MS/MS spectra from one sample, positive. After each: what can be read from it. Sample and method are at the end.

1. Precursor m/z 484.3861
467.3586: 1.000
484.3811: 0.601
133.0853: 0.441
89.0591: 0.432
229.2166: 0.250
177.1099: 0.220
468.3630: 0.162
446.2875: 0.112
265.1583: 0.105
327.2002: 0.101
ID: Best ion formula, uncertain: C24H54NO8+. A better scan would help confirm this. Observed at 5.9 min.

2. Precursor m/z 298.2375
116.0700: 1.000 C5H10NO2+ (C12H22O lost)
298.2371: 0.705
280.2610: 0.134
282.2751: 0.131
117.0713: 0.120
279.2349: 0.051
252.2365: 0.045
183.1673: 0.044
167.9912: 0.041
235.9795: 0.040
ID: Ion C17H32NO3+, likely [M+H]+ of C17H31NO3; structure open. Likely class: Carboxylic acids and derivatives. Confidence 0.83. Observed at 5.9 min.
Chance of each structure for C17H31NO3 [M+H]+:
- 1-dodecanoylpyrrolidine-2-carboxylic acid, CCCCCCCCCCCC(=O)N1CCCC1C(=O)O (0.13)
- other (0.87)

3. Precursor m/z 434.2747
177.1622: 1.000 C13H21+
357.2204: 0.264
135.1183: 0.160
297.2066: 0.146
98.9819: 0.139
79.0547: 0.121 C6H7+
358.2331: 0.104
237.1835: 0.098 C15H25O2+ (C6H15NO6 lost)
432.2380: 0.094
107.0844: 0.089 C8H11+
ID: Ion C21H40NO8+, likely [M+NH4]+ of C21H36O8; structure open. Confidence 0.74. Observed at 5.9 min.

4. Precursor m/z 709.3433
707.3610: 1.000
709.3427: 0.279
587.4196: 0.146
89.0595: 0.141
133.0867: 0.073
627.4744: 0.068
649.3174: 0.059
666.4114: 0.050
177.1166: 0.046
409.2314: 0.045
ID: Best ion formula, uncertain: C34H54NaO14+. A better scan would help confirm this. Much of the strong signal is not assigned to this ion. Observed at 5.9 min.

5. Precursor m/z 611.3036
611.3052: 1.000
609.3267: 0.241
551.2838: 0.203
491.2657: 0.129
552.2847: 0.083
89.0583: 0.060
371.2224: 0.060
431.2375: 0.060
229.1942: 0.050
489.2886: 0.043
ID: Best ion formula, uncertain: C29H48NaO12+. A better scan would help confirm this. Observed at 5.9 min.

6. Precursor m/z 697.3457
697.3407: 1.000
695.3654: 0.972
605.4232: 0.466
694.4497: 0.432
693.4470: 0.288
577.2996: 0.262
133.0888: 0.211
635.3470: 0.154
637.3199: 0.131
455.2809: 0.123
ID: Unknown. Observed at 5.9 min.

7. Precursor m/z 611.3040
611.3041: 1.000 C29H48NaO12+ precursor
551.2843: 0.152 C29H43O10+ (H5NaO2 lost)
491.2604: 0.147 C25H40NaO8+ (C4H8O4 lost)
609.3174: 0.146
431.2405: 0.050 C23H36NaO6+ (C6H12O6 lost)
371.2209: 0.049
549.3058: 0.047
133.0848: 0.047 C6H13O3+
229.1953: 0.043 C17H25+
552.2899: 0.034
ID: Best ion formula, uncertain: C29H48NaO12+. A better scan would help confirm this. Confidence 0.88. Observed at 5.9 min.

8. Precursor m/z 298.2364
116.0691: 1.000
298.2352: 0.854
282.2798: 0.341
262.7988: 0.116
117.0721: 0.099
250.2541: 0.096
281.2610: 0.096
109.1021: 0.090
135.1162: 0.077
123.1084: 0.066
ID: Ion formula C17H32NO3+; adduct and structure open. A better scan would help confirm this. Observed at 5.9 min.

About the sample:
Sample origin: Homo sapiens
Mass spectrometer: maXis
Study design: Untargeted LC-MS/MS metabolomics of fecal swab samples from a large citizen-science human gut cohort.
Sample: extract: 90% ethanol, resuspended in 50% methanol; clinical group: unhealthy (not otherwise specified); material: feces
Title: AmericanGut3K dataset
Keywords: Fecal
MassIVE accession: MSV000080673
